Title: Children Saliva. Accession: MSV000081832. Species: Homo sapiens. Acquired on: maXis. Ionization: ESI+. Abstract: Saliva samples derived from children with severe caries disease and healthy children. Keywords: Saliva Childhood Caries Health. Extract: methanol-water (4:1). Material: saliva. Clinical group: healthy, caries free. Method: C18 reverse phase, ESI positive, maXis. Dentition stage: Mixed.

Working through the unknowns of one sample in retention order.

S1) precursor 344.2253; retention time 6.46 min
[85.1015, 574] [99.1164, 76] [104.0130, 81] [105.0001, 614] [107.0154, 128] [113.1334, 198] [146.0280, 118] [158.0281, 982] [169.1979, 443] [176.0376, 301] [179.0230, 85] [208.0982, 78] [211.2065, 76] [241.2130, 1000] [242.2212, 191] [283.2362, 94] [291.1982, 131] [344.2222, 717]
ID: Low-mass fragments fit 113.1334 C8H17+, 99.1164 C7H15+, 85.1015 C6H13+.

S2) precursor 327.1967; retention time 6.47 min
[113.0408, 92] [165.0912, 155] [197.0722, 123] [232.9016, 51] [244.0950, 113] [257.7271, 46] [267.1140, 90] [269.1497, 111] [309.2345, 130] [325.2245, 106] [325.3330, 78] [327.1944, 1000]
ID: Ion formula probably C21H27O3+. This scan alone may not settle the call.

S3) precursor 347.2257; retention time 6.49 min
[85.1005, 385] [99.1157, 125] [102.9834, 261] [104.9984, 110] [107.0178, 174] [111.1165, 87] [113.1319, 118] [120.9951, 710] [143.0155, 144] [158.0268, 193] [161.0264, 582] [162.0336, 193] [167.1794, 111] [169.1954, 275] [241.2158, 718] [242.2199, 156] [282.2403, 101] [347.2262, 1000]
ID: Ion formula probably C18H35O4S+. This scan alone may not settle the call.
Peak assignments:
347.2262 precursor
241.2158 C15H29O2+
169.1954 C12H25+
167.1794 C12H23+
161.0264 C6H9O3S+
143.0155 C6H7O2S+
120.9951 C3H5O3S+
113.1319 C8H17+
111.1165 C8H15+
99.1157 C7H15+
85.1005 C6H13+
Candidates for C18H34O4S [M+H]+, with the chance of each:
0.08 CCC(CC)COC(=O)CCSCCC(=O)OCC(CC)CC
0.08 3-[3-(10-methylundecoxy)-3-oxopropyl]sulfanylpropanoic acid, CC(C)CCCCCCCCCOC(=O)CCSCCC(=O)O
0.07 hexyl 3-(3-hexoxy-3-oxopropyl)sulfanylpropanoate, CCCCCCOC(=O)CCSCCC(=O)OCCCCCC
0.03 3-(3-dodecoxy-3-oxopropyl)sulfanylpropanoic acid, CCCCCCCCCCCCOC(=O)CCSCCC(=O)O
0.74 something else

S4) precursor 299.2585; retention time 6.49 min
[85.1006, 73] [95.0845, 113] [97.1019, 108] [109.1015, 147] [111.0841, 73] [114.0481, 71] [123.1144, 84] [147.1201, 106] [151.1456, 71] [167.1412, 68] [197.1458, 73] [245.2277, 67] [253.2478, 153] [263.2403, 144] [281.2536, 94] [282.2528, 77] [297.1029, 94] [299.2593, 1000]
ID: Ion formula C18H35O3+; adduct and structure open.

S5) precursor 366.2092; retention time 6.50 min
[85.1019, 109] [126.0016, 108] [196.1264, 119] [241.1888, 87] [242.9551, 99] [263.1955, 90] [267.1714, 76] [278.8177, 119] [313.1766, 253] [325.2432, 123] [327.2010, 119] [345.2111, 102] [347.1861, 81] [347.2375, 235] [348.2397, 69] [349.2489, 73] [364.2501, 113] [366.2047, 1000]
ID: Ion formula probably C18H33NNaO3S+. This ion alone may not settle the call.

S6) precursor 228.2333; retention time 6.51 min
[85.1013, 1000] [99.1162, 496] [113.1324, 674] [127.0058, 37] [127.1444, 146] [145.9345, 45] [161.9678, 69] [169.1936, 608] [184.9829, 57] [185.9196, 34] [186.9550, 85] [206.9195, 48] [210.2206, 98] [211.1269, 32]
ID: Ion formula C14H30NO+; adduct and structure open. This scan alone may not settle the call.
Peak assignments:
210.2206 C14H28N+ (loss of H2O)
113.1324 C8H17+
99.1162 C7H15+
85.1013 C6H13+

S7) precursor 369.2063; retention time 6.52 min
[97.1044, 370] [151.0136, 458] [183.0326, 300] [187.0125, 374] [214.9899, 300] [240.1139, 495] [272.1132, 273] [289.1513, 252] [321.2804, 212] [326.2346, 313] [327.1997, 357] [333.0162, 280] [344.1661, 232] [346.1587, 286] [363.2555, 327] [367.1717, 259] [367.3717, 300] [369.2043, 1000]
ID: Ion formula probably C18H34NaO4S+. This ion alone may not settle the call. Some main peaks are unassigned, so the spectrum may be mixed.

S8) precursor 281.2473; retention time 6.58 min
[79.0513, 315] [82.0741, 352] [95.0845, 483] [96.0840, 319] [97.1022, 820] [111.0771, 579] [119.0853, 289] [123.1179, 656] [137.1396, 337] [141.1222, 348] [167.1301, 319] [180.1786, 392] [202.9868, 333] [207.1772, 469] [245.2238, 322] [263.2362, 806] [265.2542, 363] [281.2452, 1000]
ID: Ion formula C18H33O2+; adduct and structure open.

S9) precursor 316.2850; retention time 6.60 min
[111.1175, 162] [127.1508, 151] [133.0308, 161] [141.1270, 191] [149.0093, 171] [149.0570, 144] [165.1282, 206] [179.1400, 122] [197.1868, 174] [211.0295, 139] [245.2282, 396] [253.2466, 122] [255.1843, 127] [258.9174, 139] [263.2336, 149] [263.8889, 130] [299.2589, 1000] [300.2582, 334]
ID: Ion C18H38NO3+, likely [M+NH4]+ of C18H34O3; structure open.

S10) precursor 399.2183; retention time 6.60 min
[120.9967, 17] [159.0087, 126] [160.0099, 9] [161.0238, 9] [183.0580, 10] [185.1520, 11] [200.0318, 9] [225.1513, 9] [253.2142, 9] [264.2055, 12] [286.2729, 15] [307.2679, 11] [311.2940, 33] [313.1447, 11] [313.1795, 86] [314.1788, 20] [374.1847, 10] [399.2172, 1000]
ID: Ion formula probably C24H31O5+. This scan alone may not settle the call.

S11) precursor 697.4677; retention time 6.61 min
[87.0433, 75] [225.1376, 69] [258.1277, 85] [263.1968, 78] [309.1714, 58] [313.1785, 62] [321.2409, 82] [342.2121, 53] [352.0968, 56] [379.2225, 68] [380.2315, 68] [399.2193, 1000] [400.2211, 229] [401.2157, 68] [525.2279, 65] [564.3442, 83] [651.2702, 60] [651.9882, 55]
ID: Ion formula probably C42H65O8+. This scan alone may not settle the call.

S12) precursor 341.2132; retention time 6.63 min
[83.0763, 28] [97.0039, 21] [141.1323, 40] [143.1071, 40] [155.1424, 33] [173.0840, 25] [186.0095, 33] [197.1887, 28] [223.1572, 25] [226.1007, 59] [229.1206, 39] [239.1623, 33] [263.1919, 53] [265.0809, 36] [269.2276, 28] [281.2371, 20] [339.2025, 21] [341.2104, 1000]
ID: Ion formula probably C22H29O3+. This scan alone may not settle the call.

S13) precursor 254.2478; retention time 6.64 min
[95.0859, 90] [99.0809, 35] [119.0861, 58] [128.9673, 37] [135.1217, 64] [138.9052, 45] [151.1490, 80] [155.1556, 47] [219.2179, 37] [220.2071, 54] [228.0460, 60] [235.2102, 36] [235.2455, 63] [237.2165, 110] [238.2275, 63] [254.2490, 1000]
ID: Ion formula probably C16H32NO+.

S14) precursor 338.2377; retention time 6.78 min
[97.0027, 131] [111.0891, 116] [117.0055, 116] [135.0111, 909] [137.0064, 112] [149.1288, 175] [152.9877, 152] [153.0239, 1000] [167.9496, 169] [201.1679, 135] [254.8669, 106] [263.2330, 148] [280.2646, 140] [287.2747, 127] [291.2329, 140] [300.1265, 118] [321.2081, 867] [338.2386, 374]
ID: Ion formula probably C16H36NO4S+. This scan alone may not settle the call.

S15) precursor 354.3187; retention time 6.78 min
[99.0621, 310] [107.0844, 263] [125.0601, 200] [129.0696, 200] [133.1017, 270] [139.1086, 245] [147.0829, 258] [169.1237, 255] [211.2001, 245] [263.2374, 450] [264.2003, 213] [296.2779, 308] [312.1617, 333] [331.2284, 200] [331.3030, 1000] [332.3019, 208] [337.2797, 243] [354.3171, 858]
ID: Low-mass fragments fit 133.1017 C10H13+, 129.0696 C10H9+, 125.0601 C7H9O2+.

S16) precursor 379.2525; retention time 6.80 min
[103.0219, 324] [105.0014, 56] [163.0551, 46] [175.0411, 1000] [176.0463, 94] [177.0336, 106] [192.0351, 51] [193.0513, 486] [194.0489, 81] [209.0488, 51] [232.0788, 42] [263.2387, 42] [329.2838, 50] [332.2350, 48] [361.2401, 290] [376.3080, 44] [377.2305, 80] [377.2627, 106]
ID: Losses from the precursor: H2O to 361.2401. Ranked ion formulas (unconfirmed): C20H35N4OS+ (57% of fragment height).

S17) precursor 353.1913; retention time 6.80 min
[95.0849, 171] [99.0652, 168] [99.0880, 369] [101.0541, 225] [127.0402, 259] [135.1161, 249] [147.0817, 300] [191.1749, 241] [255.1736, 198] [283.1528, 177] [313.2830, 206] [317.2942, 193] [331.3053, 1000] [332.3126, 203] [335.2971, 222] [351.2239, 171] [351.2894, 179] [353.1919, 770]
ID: Low-mass fragments fit 135.1161 C10H15+, 95.0849 C7H11+.

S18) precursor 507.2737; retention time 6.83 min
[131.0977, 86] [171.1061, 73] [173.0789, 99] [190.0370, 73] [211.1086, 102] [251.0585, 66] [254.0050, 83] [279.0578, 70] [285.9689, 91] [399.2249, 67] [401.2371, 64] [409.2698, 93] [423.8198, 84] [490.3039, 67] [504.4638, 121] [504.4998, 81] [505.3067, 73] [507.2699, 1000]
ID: Ion formula probably C29H40NaO6+. This ion alone may not settle the call.

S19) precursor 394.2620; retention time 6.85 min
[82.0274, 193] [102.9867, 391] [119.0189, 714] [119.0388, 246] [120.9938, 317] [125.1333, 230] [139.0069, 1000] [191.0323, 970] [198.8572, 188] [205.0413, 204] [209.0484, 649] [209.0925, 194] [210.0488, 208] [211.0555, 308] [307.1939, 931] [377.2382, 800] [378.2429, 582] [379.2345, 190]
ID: Ion formula probably C19H40NO5S+. This ion alone may not settle the call.

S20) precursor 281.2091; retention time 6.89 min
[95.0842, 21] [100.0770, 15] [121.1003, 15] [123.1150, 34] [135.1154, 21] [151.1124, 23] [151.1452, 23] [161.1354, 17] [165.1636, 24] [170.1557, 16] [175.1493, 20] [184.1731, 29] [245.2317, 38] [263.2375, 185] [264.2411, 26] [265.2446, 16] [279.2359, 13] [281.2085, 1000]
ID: Ion formula probably C15H30NaO3+. This ion alone may not settle the call.

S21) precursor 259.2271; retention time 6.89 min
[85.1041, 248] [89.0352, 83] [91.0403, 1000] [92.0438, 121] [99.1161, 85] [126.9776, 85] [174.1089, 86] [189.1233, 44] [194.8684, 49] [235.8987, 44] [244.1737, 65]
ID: Ion formula C15H31O3+; adduct and structure open. This scan alone may not settle the call.

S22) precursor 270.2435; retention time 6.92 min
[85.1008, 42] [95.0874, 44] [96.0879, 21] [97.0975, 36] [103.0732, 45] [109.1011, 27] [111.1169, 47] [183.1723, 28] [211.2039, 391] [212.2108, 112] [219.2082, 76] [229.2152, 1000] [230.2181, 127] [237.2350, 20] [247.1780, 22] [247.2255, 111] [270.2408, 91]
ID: Ion formula C16H32NO2+; adduct and structure open. This scan alone may not settle the call.
Peak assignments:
270.2408 precursor
229.2152 C14H29O2+ (loss of C2H3N)
111.1169 C8H15+
85.1008 C6H13+

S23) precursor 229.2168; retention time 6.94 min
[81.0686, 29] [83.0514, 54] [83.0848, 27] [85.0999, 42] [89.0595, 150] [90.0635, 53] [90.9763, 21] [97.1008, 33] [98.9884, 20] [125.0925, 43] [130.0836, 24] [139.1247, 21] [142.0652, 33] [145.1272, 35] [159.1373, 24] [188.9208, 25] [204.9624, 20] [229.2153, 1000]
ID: Ion C14H29O2+, likely [M+H]+ of C14H28O2; structure open.

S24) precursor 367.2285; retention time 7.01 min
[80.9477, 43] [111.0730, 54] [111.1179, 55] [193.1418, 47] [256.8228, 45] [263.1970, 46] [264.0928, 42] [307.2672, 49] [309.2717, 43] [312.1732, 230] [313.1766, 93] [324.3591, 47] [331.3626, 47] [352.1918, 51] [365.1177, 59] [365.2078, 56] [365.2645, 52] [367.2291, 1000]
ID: Ion formula probably C24H31O3+. This scan alone may not settle the call.

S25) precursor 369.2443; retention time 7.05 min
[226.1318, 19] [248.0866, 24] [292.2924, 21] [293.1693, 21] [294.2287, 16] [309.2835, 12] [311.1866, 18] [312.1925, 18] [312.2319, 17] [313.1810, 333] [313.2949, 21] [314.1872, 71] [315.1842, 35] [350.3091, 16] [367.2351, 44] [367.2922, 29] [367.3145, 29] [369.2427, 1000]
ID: Ion C19H38NaO3S+, likely [M+Na]+ of C19H38O3S; structure open. This ion alone may not settle the call.
Peak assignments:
369.2427 precursor
313.1810 C15H30NaO3S+ (loss of C4H8)
